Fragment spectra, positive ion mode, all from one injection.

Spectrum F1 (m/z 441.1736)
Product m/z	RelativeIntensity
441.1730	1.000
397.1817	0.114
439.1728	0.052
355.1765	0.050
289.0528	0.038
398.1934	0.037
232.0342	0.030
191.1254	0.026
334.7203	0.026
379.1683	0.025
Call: Tentative composition C19H30NaO10+. A better scan would help confirm this. RT 2.6 min.

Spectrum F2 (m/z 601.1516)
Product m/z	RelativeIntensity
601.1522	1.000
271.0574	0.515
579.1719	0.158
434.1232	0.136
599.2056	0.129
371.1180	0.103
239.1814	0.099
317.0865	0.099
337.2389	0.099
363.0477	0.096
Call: Tentative composition C27H30NaO14+. RT 2.7 min.
Fragment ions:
- m/z 317.0865 C13H17O9+
- m/z 363.0477 C18H12NaO7+
- m/z 601.1522 precursor
Chance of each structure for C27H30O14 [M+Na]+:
- CC1OC(OCC2OC(Oc3cc(O)c4c(=O)c(O)c(-c5ccccc5)oc4c3)C(O)C(O)C2O)C(O)C(O)C1O: 0.15
- CC1OC(OC2C(CO)OC(Oc3ccc4c(=O)cc(-c5ccc(O)c(O)c5)oc4c3)C(O)C2O)C(O)C(O)C1O: 0.10
- CC1OC(OCC2OC(Oc3ccc4oc(-c5ccc(O)cc5)cc(=O)c4c3O)C(O)C(O)C2O)C(O)C(O)C1O: 0.08
- CC1OC(OCC2OC(Oc3cc(O)cc4oc(-c5ccc(O)cc5)cc(=O)c34)C(O)C(O)C2O)C(O)C(O)C1O: 0.03
- 7,3',4'-Trihydroxyflavone 7-rutinoside, CC1OC(OCC2OC(Oc3ccc4c(=O)cc(-c5ccc(O)c(O)c5)oc4c3)C(O)C(O)C2O)C(O)C(O)C1O: 0.03
- something else: 0.61

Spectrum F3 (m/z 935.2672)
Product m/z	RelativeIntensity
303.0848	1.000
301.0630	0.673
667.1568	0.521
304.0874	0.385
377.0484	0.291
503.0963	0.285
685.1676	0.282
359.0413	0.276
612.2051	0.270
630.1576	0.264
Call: Tentative composition C39H51O26+. RT 2.8 min.
Fragment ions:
- m/z 303.0848 C16H15O6+
- m/z 377.0484 C17H13O10+
- m/z 667.1568 C22H35O23+
- m/z 685.1676 C22H37O24+

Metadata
Organism: Citrus sinensis
Instrument: maXis 4G
Material: leaf
Extract: ethanol (100%)
Study: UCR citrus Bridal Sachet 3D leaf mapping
Keywords: citrus, orange, HLB, greening, leaf
Repository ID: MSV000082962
